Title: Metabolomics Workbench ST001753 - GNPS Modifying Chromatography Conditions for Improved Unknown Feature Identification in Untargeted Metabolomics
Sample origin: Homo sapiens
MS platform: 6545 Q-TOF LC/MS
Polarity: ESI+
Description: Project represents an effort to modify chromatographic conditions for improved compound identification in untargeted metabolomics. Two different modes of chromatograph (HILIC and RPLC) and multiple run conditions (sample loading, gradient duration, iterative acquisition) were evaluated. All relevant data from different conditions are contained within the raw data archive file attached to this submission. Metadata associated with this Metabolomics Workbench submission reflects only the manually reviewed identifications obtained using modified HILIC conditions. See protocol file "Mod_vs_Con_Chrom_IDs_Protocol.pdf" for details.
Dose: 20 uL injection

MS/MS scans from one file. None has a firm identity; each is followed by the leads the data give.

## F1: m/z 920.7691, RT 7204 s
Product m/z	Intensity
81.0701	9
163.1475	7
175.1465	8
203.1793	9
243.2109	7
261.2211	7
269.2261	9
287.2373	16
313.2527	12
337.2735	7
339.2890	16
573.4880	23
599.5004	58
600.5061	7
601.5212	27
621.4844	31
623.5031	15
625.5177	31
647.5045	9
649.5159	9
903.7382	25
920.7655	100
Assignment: Ion formula C59H102NO6+; adduct and structure open. Class: Glycerolipids. Confidence 1.00.
Peak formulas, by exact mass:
  81.0701: C6H9+
  163.1475: C12H19+
  203.1793: C15H23+
  243.2109: C18H27+
  261.2211: C18H29O+
  269.2261: C20H29+
  287.2373: C20H31O+
  313.2527: C22H33O+
  337.2735: C21H37O3+
  339.2890: C21H39O3+
  573.4880: C37H65O4+
  601.5212: C42H67NO+•
  623.5031: C41H67O4+
  625.5177: C41H69O4+
  647.5045: C43H67O4+
  649.5159: C43H69O4+
  920.7655: C59H102NO6+ precursor

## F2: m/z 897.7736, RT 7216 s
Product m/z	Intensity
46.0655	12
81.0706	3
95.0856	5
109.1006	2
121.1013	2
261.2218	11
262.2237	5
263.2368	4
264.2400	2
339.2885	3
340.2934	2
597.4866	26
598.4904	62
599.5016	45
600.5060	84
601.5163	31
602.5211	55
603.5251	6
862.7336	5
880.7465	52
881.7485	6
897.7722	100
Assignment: Ion formula C57H102NO6+; adduct and structure open. What was isolated is the M+1 isotope of that ion.

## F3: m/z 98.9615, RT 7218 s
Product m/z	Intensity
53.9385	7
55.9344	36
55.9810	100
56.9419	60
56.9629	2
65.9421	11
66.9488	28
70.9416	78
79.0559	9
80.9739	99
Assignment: Reads as inorganic or metal-containing ion. Confidence 0.80.

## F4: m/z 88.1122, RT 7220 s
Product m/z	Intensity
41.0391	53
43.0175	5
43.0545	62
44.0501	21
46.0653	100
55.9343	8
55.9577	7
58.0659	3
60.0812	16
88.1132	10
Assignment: C5H14N+; most likely C5H13N as [M+H]+. No structure assigned. Confidence 0.89.
Candidates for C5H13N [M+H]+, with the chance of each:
  N-ethylpropan-1-amine, CCCNCC, p=0.16
  N,N-dimethylpropan-1-amine, CCCN(C)C, p=0.08
  N-ethylpropan-2-amine, CCNC(C)C, p=0.04
  methanidyl-methyl-propan-2-ylazanium, [CH2-][NH+](C)C(C)C, p=0.03
  something else, p=0.69
Peak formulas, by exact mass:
  41.0391: C3H5+ loss of C2H9N
  43.0545: C3H7+ loss of C2H7N
  44.0501: C2H6N+ loss of C3H8
  46.0653: C2H8N+ loss of C3H6
  60.0812: C3H10N+ loss of C2H4

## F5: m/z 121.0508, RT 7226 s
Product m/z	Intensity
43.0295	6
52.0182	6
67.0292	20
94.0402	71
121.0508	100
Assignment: Likely Purine, c1ncc2nc[nH]c2n1 (C5H4N4, [M+H]+). Confidence 0.86.
Candidates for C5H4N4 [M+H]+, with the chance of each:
  Purine, c1ncc2nc[nH]c2n1, p=0.86
  something else, p=0.14
Peak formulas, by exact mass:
  52.0182: C3H2N+ loss of C2H3N3
  67.0292: C3H3N2+ loss of C2H2N2
  94.0402: C4H4N3+ loss of HCN
  121.0508: C5H5N4+ precursor

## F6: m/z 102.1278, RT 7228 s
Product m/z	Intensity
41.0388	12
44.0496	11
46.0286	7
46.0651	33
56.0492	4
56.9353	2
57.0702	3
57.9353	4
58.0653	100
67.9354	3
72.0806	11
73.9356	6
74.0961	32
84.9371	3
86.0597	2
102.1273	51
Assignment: Likely Triethylamine, CCN(CC)CC (C6H15N, [M+H]+). Confidence 0.80.
Candidates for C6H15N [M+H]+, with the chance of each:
  Triethylamine, CCN(CC)CC, p=0.80
  something else, p=0.20
Peak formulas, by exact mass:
  41.0388: C3H5+ loss of C3H11N
  44.0496: C2H6N+ loss of C4H10
  46.0651: C2H8N+ loss of C4H8
  58.0653: C3H8N+ loss of C3H8
  72.0806: C4H10N+ loss of C2H6
  74.0961: C4H12N+ loss of C2H4
  102.1273: C6H16N+ precursor

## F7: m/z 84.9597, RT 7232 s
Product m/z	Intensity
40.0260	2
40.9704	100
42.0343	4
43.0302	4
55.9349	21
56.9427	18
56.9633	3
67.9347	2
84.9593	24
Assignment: Reads as inorganic or metal-containing ion. Confidence 0.80.

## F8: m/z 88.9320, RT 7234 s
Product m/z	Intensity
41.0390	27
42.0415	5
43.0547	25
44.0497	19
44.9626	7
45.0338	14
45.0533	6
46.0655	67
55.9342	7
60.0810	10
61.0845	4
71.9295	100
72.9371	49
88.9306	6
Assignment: Likely iron adduct ion: FeHO2+. Confidence 0.97.

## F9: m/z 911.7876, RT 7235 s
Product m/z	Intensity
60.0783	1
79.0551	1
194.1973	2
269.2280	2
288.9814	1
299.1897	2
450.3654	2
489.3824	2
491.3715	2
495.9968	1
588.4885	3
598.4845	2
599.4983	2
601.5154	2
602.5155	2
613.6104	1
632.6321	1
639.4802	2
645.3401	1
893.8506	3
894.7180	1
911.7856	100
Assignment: Tentative composition C58H104NO6+. What was isolated is the M+1 isotope of that ion.

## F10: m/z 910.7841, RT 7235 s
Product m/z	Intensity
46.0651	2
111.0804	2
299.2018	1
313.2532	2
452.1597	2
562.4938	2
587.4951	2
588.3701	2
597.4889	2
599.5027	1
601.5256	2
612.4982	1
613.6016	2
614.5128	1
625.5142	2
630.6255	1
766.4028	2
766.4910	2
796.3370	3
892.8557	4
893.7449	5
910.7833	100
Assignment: Tentative composition C58H104NO6+.

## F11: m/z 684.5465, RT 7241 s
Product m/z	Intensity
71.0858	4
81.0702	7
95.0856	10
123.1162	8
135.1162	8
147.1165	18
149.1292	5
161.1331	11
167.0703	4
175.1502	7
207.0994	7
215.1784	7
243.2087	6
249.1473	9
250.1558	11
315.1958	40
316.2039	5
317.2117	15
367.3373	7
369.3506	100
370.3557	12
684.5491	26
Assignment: Low-mass fragments fit 147.1165 C11H15+, 135.1162 C10H15+, 123.1162 C9H15+, 95.0856 C7H11+, 81.0702 C6H9+. No confident formula. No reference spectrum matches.

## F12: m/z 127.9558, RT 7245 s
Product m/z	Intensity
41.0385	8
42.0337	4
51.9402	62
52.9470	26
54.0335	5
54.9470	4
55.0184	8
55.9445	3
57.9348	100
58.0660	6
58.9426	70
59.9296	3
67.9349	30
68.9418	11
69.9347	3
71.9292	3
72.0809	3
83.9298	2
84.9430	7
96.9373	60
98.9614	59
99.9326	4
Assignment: Reads as inorganic or metal-containing ion. Confidence 0.80.

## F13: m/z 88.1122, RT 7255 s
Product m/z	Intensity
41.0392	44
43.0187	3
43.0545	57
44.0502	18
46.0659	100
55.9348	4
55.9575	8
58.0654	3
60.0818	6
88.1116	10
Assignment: C5H14N+; most likely C5H13N as [M+H]+. No structure assigned. Confidence 0.89.
Candidates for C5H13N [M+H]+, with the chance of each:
  N-ethylpropan-1-amine, CCCNCC, p=0.16
  N,N-dimethylpropan-1-amine, CCCN(C)C, p=0.08
  N-ethylpropan-2-amine, CCNC(C)C, p=0.04
  methanidyl-methyl-propan-2-ylazanium, [CH2-][NH+](C)C(C)C, p=0.03
  something else, p=0.69
Peak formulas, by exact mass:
  41.0392: C3H5+ loss of C2H9N
  43.0545: C3H7+ loss of C2H7N
  44.0502: C2H6N+ loss of C3H8
  46.0659: C2H8N+ loss of C3H6
  88.1116: C5H14N+ precursor

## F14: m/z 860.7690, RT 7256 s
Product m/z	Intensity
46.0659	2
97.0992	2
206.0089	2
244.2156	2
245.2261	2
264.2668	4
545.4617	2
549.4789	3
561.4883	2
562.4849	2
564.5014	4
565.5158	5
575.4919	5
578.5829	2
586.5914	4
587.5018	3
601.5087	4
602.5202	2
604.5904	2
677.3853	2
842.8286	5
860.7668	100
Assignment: Ion formula C54H102NO6+; adduct and structure open.

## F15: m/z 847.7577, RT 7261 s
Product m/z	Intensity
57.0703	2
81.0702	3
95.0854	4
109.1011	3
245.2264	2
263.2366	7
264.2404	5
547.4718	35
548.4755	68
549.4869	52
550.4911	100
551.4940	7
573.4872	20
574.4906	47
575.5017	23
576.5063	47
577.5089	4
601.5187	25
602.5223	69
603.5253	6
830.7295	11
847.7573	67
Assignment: Ion formula C53H100NO6+; adduct and structure open. What was isolated is the M+1 isotope of that ion.

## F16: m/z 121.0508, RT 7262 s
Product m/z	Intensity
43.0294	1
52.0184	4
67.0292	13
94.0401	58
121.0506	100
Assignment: Likely Purine, c1ncc2nc[nH]c2n1 (C5H4N4, [M+H]+). Confidence 0.86.
Candidates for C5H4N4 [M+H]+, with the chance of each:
  Purine, c1ncc2nc[nH]c2n1, p=0.86
  something else, p=0.14
Peak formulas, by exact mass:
  52.0184: C3H2N+ loss of C2H3N3
  67.0292: C3H3N2+ loss of C2H2N2
  94.0401: C4H4N3+ loss of HCN
  121.0506: C5H5N4+ precursor

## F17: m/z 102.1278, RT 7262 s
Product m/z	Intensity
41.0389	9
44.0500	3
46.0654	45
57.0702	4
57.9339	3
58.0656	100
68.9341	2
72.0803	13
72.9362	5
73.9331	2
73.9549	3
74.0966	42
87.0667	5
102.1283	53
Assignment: Likely Triethylamine, CCN(CC)CC (C6H15N, [M+H]+). Confidence 0.80.
Candidates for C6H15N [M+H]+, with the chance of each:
  Triethylamine, CCN(CC)CC, p=0.80
  something else, p=0.20
Peak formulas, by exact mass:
  41.0389: C3H5+ loss of C3H11N
  46.0654: C2H8N+ loss of C4H8
  58.0656: C3H8N+ loss of C3H8
  72.0803: C4H10N+ loss of C2H6
  74.0966: C4H12N+ loss of C2H4
  102.1283: C6H16N+ precursor

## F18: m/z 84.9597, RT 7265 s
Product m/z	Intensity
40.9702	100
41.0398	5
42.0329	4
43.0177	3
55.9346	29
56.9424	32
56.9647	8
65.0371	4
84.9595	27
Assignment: Reads as inorganic or metal-containing ion. Confidence 0.80.

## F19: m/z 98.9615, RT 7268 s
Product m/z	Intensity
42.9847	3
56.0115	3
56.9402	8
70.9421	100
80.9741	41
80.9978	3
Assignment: Reads as inorganic or metal-containing ion. Confidence 0.80.

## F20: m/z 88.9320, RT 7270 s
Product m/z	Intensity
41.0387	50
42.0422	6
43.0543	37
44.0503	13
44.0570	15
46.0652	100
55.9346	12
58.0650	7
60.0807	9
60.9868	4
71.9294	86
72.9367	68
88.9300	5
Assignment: Likely iron adduct ion: FeHO2+. Confidence 0.97.

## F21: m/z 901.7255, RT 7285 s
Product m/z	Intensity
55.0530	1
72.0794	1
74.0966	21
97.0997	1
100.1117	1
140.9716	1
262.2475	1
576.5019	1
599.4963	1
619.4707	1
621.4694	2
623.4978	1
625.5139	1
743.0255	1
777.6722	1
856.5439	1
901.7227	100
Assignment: Ion formula C57H98NaO6+; adduct and structure open. This ion alone may not settle the call.

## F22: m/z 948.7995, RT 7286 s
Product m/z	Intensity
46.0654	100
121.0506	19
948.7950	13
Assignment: Tentative composition C61H106NO6+. Confidence 0.53.
